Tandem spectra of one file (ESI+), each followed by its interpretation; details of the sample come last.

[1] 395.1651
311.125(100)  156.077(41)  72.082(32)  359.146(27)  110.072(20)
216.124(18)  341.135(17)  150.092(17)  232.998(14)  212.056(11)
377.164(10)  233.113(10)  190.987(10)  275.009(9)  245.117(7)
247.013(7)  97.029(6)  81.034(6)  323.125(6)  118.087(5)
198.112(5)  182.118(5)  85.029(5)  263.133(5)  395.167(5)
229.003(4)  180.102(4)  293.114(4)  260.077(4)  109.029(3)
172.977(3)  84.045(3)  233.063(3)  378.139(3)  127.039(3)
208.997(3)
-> Ion C15H27N2O10+, likely [M+H]+ of C15H26N2O10; structure open. Confidence 0.89. Elutes at 122 s.
Peak formulas, by exact mass: m/z 395.167 C15H27N2O10+ precursor | m/z 359.146 C15H23N2O8+ (2 H2O lost) | m/z 341.135 C15H21N2O7+ (3 H2O lost) | m/z 323.125 C15H19N2O6+ (H8O4 lost) | m/z 311.125 C14H19N2O6+ (CH8O4 lost) | m/z 216.124 C10H18NO4+ | m/z 212.056 C9H10NO5+ | m/z 182.118 C10H16NO2+ | m/z 180.102 C10H14NO2+ | m/z 150.092 C9H12NO+ | m/z 118.087 C5H12NO2+ | m/z 97.029 C5H5O2+ | m/z 85.029 C4H5O2+ | m/z 81.034 C5H5O+ | m/z 72.082 C4H10N+
Candidates for C15H26N2O10 [M+H]+, with the chance of each: CC(C)C(NCC1(O)OCC(O)C(O)C1O)C(=O)NC(CC(=O)O)C(=O)O (0.14) | other (0.86)

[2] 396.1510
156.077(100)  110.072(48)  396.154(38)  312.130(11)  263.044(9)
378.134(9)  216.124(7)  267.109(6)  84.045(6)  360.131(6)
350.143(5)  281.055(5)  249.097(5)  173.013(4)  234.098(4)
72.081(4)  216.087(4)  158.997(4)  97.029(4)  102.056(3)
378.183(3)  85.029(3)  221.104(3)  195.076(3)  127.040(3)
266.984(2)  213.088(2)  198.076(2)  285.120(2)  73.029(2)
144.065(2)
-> [M+H-H2O]+ of C16H23N5O8; a weak lead is NC(CCC(=O)O)C(=O)NC(CCC(=O)O)C(=O)NC(Cc1cnc[nH]1)C(=O)O or something close to it. Likely class: Polypeptides. A better scan would help confirm this. Confidence 0.51. Elutes at 122 s.
Peak formulas, by exact mass: m/z 396.154 C16H22N5O7+ precursor | m/z 360.131 C16H18N5O5+ (2 H2O lost) | m/z 249.097 C10H17O7+ | m/z 234.098 C9H16NO6+ | m/z 216.087 C9H14NO5+ | m/z 156.077 C6H10N3O2+ | m/z 110.072 C5H8N3+ | m/z 84.045 C4H6NO+ | m/z 72.081 C4H10N+
Candidates, with the chance of each: NC(CCC(=O)O)C(=O)NC(CCC(=O)O)C(=O)NC(Cc1cnc[nH]1)C(=O)O as [M+H-H2O]+ (0.25) | O=C(O)CCC(NC(=O)C1CCC(=O)N1)C(=O)NC(Cc1cnc[nH]1)C(=O)O as [M+H]+ (in silico) (0.07) | other (0.68)

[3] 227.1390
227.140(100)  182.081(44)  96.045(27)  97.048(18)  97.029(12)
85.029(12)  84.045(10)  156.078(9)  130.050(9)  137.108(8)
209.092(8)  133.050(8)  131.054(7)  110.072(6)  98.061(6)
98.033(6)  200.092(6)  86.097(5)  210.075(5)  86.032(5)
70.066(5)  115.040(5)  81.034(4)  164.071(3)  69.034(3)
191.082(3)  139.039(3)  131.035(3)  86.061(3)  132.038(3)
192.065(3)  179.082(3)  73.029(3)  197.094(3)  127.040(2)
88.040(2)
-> Tentative composition C11H19N2O3+. Elutes at 123 s.

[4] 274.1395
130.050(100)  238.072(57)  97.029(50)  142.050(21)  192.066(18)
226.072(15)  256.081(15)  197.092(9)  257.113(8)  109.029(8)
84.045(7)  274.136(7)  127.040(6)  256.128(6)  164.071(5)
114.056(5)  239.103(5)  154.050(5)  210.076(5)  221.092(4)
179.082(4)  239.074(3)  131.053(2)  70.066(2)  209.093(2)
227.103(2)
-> Tentative composition C11H20N3O5+. This ion alone may not settle the call. Confidence 0.87. Elutes at 123 s.
Peak formulas, by exact mass: m/z 239.103 C11H15N2O4+ (H2O + NH3 lost) | m/z 221.092 C11H13N2O3+ (2 H2O + NH3 lost) | m/z 210.076 C10H12NO4+ (CH8N2O lost) | m/z 197.092 C9H13N2O3+ (C2H7NO2 lost) | m/z 192.066 C10H10NO3+ (CH10N2O2 lost) | m/z 164.071 C9H10NO2+ | m/z 154.050 C7H8NO3+ | m/z 142.050 C6H8NO3+ | m/z 130.050 C5H8NO3+ | m/z 127.040 C6H7O3+ | m/z 114.056 C5H8NO2+ | m/z 109.029 C6H5O2+ | m/z 97.029 C5H5O2+ | m/z 84.045 C4H6NO+

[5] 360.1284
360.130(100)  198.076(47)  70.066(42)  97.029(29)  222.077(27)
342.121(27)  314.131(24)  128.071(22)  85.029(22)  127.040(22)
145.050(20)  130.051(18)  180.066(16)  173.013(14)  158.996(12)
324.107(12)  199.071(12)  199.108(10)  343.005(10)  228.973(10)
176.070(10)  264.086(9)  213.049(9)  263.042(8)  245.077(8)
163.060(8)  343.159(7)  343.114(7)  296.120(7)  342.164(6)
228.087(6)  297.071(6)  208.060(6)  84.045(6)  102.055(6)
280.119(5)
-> Losses from the precursor: C5H8O4 to 228.087, C6H10O5 to 198.076, C6H12O6 to 180.066. Fragments with one fitting formula: 130.051 C5H8NO3+, 128.071 C6H10NO2+, 127.040 C6H7O3+, 102.055 C4H8NO2+, 97.029 C5H5O2+, 85.029 C4H5O2+, 84.045 C4H6NO+, 70.066 C4H8N+. Often a marker: 70.066 (proline immonium); isomers are possible. Elutes at 123 s.

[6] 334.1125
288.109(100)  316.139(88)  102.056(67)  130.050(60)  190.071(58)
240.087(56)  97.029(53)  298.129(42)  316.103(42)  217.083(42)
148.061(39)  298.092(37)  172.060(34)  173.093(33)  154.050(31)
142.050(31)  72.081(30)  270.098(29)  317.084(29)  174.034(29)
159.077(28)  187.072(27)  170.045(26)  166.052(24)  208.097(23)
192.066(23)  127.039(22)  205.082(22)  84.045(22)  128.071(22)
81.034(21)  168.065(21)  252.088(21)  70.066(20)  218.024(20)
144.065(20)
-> Losses from the precursor: H2O to 316.103, 2 H2O to 298.092, CH2O2 to 288.109, C6H10O5 to 172.060. Fragments with one fitting formula: 173.093 C7H13N2O3+, 159.077 C6H11N2O3+, 142.050 C6H8NO3+, 130.050 C5H8NO3+, 127.039 C6H7O3+, 102.056 C4H8NO2+, 97.029 C5H5O2+, 84.045 C4H6NO+, 81.034 C5H5O+, 72.081 C4H10N+, 70.066 C4H8N+. Often a marker: 84.045 (glutamate or glutamine fragment), 70.066 (proline immonium); isomers are possible. Elutes at 123 s.

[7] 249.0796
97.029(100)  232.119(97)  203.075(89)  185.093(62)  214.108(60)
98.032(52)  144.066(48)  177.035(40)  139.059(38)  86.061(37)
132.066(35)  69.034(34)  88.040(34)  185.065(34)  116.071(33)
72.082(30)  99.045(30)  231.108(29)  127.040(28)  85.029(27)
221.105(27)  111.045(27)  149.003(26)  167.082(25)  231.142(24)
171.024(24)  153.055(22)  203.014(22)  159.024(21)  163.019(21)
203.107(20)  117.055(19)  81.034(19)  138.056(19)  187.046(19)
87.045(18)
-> Losses from the precursor: CH2O2 to 203.075, CH2O2 + H2O to 185.065. Fragments with one fitting formula: 127.040 C6H7O3+, 117.055 C5H9O3+, 111.045 C6H7O2+, 99.045 C5H7O2+, 97.029 C5H5O2+, 87.045 C4H7O2+, 85.029 C4H5O2+, 81.034 C5H5O+, 69.034 C4H5O+. Elutes at 124 s.

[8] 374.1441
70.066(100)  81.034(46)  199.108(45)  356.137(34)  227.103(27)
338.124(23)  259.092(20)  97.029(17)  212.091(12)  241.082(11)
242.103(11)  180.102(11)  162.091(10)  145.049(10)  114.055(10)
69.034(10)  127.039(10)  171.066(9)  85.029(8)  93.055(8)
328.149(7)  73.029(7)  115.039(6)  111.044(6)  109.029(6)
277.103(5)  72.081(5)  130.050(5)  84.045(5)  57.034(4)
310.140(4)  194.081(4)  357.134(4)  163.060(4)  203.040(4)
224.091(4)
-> Losses from the precursor: 2 H2O to 338.124, C5H8O4 to 242.103, C6H10O5 to 212.091. Fragments with one fitting formula: 130.050 C5H8NO3+, 115.039 C5H7O3+, 114.055 C5H8NO2+, 111.044 C6H7O2+, 109.029 C6H5O2+, 97.029 C5H5O2+, 93.055 C3H9O3+, 85.029 C4H5O2+, 81.034 C5H5O+, 73.029 C3H5O2+, 72.081 C4H10N+, 70.066 C4H8N+, 69.034 C4H5O+. Often a marker: 70.066 (proline immonium); isomers are possible. Elutes at 124 s.

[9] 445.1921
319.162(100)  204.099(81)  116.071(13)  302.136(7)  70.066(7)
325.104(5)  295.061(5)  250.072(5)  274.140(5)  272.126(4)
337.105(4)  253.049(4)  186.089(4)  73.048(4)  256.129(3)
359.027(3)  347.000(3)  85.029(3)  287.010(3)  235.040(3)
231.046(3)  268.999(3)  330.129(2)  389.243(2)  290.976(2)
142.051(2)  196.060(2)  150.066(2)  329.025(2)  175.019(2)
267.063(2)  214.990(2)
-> Ion C18H29N4O9+, likely [M+H]+ of C18H28N4O9; structure open. Confidence 0.75. Elutes at 124 s.
Peak formulas, by exact mass: m/z 325.104 C14H17N2O7+ | m/z 319.162 C12H23N4O6+ | m/z 302.136 C12H20N3O6+ | m/z 274.140 C11H20N3O5+ | m/z 272.126 C11H18N3O5+ | m/z 250.072 C12H12NO5+ | m/z 204.099 C7H14N3O4+ | m/z 116.071 C5H10NO2+ | m/z 70.066 C4H8N+

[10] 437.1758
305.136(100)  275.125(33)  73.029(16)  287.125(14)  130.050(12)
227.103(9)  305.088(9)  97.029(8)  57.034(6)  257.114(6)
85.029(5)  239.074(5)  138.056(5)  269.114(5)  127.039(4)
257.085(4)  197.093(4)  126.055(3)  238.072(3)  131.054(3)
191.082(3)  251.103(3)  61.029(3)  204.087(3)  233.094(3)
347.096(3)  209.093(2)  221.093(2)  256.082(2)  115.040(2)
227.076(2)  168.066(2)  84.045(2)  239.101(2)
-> Ion C17H29N2O11+, likely [M+H]+ of C17H28N2O11; structure open. Confidence 0.72. Elutes at 124 s.
Peak formulas, by exact mass: m/z 305.136 C12H21N2O7+ | m/z 305.088 C12H17O9+ | m/z 287.125 C12H19N2O6+ | m/z 275.125 C11H19N2O6+ | m/z 269.114 C12H17N2O5+ | m/z 257.114 C11H17N2O5+ | m/z 227.103 C10H15N2O4+ | m/z 138.056 C7H8NO2+ | m/z 130.050 C5H8NO3+ | m/z 127.039 C6H7O3+ | m/z 97.029 C5H5O2+ | m/z 85.029 C4H5O2+ | m/z 73.029 C3H5O2+ | m/z 57.034 C3H5O+

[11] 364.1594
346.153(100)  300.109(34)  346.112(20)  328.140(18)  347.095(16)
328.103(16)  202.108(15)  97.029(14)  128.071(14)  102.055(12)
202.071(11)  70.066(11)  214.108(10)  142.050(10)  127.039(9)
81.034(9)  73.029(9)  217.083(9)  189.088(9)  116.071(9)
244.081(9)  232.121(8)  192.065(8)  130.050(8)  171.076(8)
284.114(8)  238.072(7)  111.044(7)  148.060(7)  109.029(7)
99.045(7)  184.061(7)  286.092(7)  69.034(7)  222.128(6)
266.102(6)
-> Losses from the precursor: 2 H2O to 328.140, C6H10O5 to 202.108. Fragments with one fitting formula: 142.050 C6H8NO3+, 130.050 C5H8NO3+, 128.071 C6H10NO2+, 127.039 C6H7O3+, 116.071 C5H10NO2+, 111.044 C6H7O2+, 109.029 C6H5O2+, 102.055 C4H8NO2+, 99.045 C5H7O2+, 97.029 C5H5O2+, 81.034 C5H5O+, 73.029 C3H5O2+, 70.066 C4H8N+, 69.034 C4H5O+. Elutes at 124 s.

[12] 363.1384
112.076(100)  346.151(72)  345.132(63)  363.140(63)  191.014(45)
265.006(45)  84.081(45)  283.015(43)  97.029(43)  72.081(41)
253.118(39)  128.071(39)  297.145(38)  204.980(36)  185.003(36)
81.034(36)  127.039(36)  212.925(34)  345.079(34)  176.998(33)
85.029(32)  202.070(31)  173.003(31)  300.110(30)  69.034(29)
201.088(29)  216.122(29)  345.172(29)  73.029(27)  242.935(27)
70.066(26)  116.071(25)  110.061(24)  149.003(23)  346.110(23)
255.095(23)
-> Losses from the precursor: C6H10O5 to 201.088. Fragments with one fitting formula: 127.039 C6H7O3+, 116.071 C5H10NO2+, 112.076 C6H10NO+, 110.061 C6H8NO+, 97.029 C5H5O2+, 85.029 C4H5O2+, 84.081 C5H10N+, 81.034 C5H5O+, 73.029 C3H5O2+, 72.081 C4H10N+, 70.066 C4H8N+, 69.034 C4H5O+. Often a marker: 84.081 (lysine or pipecolate immonium), 70.066 (proline immonium); isomers are possible. Elutes at 124 s.

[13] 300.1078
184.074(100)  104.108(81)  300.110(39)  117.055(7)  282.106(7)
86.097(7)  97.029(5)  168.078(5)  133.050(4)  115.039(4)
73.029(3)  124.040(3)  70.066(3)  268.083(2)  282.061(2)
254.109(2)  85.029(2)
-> Formula candidates: C13H18NO7+ (score 0.87, explains 82%). Assuming C13H18NO7+: assigned ions: 133.050 C5H9O4+, 117.055 C5H9O3+, 115.039 C5H7O3+, 104.108 C5H14NO+, 97.029 C5H5O2+, 86.097 C5H12N+. Elutes at 124 s.

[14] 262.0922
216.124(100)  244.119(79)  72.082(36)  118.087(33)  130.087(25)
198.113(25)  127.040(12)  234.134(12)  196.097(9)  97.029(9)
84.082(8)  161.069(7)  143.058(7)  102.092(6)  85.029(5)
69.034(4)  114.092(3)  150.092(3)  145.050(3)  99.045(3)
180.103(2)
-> Tentative composition C10H16NO7+. This spectrum alone may not be enough to confirm it. Some main peaks are unassigned, so the spectrum may be mixed. Elutes at 124 s.

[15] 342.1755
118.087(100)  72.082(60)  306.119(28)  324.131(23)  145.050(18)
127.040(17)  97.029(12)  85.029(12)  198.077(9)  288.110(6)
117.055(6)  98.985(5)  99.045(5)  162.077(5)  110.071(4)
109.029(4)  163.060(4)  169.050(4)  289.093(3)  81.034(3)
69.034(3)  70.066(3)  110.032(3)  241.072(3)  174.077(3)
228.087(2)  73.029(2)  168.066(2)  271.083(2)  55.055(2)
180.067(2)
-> Formula candidates: C13H28NO9+ (score 0.58, explains 69%). Assuming C13H28NO9+: peaks explained: 163.060 C6H11O5+, 162.077 C6H12NO4+, 145.050 C6H9O4+, 127.040 C6H7O3+, 117.055 C5H9O3+, 109.029 C6H5O2+, 99.045 C5H7O2+, 97.029 C5H5O2+, 85.029 C4H5O2+. Elutes at 125 s.

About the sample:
Source given for the study: cereal vinegar sediment (food)
Instrument: Q Exactive HF-X
Preparation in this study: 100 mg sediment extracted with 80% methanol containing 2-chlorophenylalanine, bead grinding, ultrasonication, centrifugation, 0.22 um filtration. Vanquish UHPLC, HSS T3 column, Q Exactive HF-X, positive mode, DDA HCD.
Extract: 80% methanol
Method: positive mode, HSS T3, Q Exactive HF-X
Material: cereal vinegar sediment
Dataset: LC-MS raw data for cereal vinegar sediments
